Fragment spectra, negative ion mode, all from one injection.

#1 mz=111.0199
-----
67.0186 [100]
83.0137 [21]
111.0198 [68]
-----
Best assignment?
Likely formula C4H4N2O2 ([M-H]-, ion C4H3N2O2-).

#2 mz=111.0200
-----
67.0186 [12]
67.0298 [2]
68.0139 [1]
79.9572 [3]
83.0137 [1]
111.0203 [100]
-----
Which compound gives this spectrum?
Likely formula C4H4N2O2 ([M-H]-, ion C4H3N2O2-).

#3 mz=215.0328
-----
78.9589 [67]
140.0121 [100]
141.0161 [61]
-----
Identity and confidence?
Best ion formula, uncertain: C5H12O7P-.

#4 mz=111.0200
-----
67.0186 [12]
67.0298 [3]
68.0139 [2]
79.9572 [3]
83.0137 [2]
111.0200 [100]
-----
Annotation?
Likely formula C4H4N2O2 ([M-H]-, ion C4H3N2O2-).

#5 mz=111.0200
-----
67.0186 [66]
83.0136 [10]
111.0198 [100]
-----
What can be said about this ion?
Likely formula C4H4N2O2 ([M-H]-, ion C4H3N2O2-).

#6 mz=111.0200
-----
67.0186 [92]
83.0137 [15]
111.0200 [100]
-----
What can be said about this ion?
Likely formula C4H4N2O2 ([M-H]-, ion C4H3N2O2-).

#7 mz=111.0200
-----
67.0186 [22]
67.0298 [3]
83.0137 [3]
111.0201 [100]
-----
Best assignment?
Likely formula C4H4N2O2 ([M-H]-, ion C4H3N2O2-).

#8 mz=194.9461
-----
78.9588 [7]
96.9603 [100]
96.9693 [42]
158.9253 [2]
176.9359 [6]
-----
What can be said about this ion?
Likely inorganic or metal-containing ion.

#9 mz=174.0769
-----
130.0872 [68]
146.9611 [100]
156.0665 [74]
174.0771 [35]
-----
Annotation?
Likely formula C7H13NO4 ([M-H]-, ion C7H12NO4-). Class: Carboxylic acids and derivatives.
Annotated peaks: m/z 130.0872 C6H12NO2-; m/z 156.0665 C7H10NO3-; m/z 174.0771 C7H12NO4- (precursor)
Possible structures for C7H13NO4 [M-H]- (probability): 2-aminoheptanedioic acid, NC(CCCCC(=O)O)C(=O)O: 0.19; 2-amino-3-methylhexanedioic acid, CC(CCC(=O)O)C(N)C(=O)O: 0.06; 2-(dimethylamino)pentanedioic acid, CN(C)C(CCC(=O)O)C(=O)O: 0.04; something else: 0.71

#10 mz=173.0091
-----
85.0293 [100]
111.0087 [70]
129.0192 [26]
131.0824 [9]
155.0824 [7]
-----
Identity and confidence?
Likely Aconitic acid, O=C(O)C=C(CC(=O)O)C(=O)O (C6H6O6, [M-H]-). Class: Carboxylic acids and derivatives.
Annotated peaks: m/z 85.0293 C4H5O2-; m/z 111.0087 C5H3O3-; m/z 129.0192 C5H5O4-
Possible structures for C6H6O6 [M-H]- (probability): Aconitic acid, O=C(O)C=C(CC(=O)O)C(=O)O: 0.88; something else: 0.12

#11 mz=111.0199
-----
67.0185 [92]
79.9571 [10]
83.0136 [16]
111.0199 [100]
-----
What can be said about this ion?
Likely formula C4H4N2O2 ([M-H]-, ion C4H3N2O2-).

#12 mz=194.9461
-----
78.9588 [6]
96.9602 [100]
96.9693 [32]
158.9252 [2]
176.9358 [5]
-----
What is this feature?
Likely inorganic or metal-containing ion.

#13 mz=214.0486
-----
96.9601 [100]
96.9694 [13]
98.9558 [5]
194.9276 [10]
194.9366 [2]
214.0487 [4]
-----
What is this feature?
Ion formula C5H13NO6P-; adduct and structure open. A better scan would help confirm this. Some main peaks are unassigned, so the spectrum may be mixed.

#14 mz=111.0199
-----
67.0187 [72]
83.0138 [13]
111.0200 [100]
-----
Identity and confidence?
Likely formula C4H4N2O2 ([M-H]-, ion C4H3N2O2-).

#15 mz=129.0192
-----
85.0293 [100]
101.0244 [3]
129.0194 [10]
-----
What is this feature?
Ion formula C5H5O4-; adduct and structure open. A better scan would help confirm this.
Annotated peaks: m/z 85.0293 C4H5O2-; m/z 129.0194 C5H5O4- (precursor)
Possible structures for C5H6O4 [M-H]- (probability): 3-hydroxy-3-methyloxolane-2,5-dione, CC1(O)CC(=O)OC1=O: 0.06; 1-hydroxy-3-oxocyclobutane-1-carboxylic acid, O=C1CC(O)(C(=O)O)C1: 0.04; something else: 0.90

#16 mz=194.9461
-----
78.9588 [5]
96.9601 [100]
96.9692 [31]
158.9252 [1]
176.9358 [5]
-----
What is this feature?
Likely inorganic or metal-containing ion.

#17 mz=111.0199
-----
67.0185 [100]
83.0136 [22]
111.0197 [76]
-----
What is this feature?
Likely formula C4H4N2O2 ([M-H]-, ion C4H3N2O2-).

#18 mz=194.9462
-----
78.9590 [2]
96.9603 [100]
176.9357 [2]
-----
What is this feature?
Likely inorganic or metal-containing ion. A better scan would help confirm this.

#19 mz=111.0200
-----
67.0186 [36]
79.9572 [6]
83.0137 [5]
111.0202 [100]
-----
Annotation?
Likely formula C4H4N2O2 ([M-H]-, ion C4H3N2O2-).

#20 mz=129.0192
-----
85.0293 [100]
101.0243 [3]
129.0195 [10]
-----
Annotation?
Ion formula C5H5O4-; adduct and structure open. A better scan would help confirm this.
Annotated peaks: m/z 85.0293 C4H5O2-; m/z 129.0195 C5H5O4- (precursor)
Possible structures for C5H6O4 [M-H]- (probability): 3-hydroxy-3-methyloxolane-2,5-dione, CC1(O)CC(=O)OC1=O: 0.06; 1-hydroxy-3-oxocyclobutane-1-carboxylic acid, O=C1CC(O)(C(=O)O)C1: 0.04; something else: 0.90

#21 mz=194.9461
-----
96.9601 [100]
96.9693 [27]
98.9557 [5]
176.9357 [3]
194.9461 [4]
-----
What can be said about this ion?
Likely inorganic or metal-containing ion.

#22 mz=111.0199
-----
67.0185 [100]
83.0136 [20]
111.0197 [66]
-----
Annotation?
Likely formula C4H4N2O2 ([M-H]-, ion C4H3N2O2-).

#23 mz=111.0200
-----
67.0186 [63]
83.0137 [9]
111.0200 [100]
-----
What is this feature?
Likely formula C4H4N2O2 ([M-H]-, ion C4H3N2O2-).

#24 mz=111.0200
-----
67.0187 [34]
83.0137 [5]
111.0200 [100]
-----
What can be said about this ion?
Likely formula C4H4N2O2 ([M-H]-, ion C4H3N2O2-).

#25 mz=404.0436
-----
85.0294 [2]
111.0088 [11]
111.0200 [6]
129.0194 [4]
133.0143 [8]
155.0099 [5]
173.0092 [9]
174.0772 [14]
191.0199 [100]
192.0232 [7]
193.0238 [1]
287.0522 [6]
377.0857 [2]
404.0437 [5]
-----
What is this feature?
Formula candidates: C10H18N3O10S2- (93% of fragment height).

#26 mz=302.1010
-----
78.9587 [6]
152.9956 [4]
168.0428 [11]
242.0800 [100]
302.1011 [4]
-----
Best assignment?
Likely Glycero-3-phosphocholine, C[N+](C)(C)CCOP(=O)([O-])OCC(O)CO (C8H20NO6P, [M+HCOO]-).
Annotated peaks: m/z 78.9587 O3P- metaphosphate; m/z 168.0428 C4H11NO4P-; m/z 242.0800 C7H17NO6P- (piece *[N+](C)(C)CCOP(=O)([O-])OCC(O)CO); m/z 302.1011 C9H21NO8P- (precursor)
Possible structures for C8H20NO6P [M+HCOO]- (probability): Glycero-3-phosphocholine, C[N+](C)(C)CCOP(=O)([O-])OCC(O)CO: 0.74; something else: 0.26

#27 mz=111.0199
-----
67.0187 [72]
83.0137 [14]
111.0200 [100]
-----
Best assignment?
Likely formula C4H4N2O2 ([M-H]-, ion C4H3N2O2-).

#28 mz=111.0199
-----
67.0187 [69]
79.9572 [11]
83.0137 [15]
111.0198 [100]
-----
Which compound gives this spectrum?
Likely formula C4H4N2O2 ([M-H]-, ion C4H3N2O2-).

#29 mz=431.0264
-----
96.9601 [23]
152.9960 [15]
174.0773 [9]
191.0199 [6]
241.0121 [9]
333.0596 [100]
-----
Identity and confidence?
Formula candidates: C9H20O15PS- (89% of fragment height). The first would be C9H21O15PS as [M-H]-. Under C9H20O15PS-: assigned ions: 333.0596 C9H18O11P-, 241.0121 C6H10O8P-, 191.0199 C6H7O7-, 152.9960 C3H6O5P-, 96.9601 HO4S-.
